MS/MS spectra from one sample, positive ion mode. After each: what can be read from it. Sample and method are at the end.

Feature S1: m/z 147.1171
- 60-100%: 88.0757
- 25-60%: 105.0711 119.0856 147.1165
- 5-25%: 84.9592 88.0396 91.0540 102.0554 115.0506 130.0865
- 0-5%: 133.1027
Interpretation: Tentative composition C11H15+. May be an in-source fragment. Elutes at 695 s.

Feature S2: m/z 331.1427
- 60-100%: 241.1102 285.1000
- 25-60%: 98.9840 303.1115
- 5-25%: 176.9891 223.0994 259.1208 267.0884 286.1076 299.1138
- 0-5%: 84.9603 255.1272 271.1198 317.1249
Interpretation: Mass differences fit C2H4 to 303.1115, C2H6O to 285.1000. Formula: undetermined. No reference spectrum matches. Elutes at 695 s.

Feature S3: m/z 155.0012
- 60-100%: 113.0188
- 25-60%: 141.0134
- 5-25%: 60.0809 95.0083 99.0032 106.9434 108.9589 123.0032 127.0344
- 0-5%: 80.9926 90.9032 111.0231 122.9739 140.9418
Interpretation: Mass differences fit C2H6O to 108.9589. Formula: undetermined. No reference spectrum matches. Elutes at 694 s.

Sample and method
Organism: Mus musculus
Instrument: Q Exactive HF
This injection: material: pancreatic islets
Dataset: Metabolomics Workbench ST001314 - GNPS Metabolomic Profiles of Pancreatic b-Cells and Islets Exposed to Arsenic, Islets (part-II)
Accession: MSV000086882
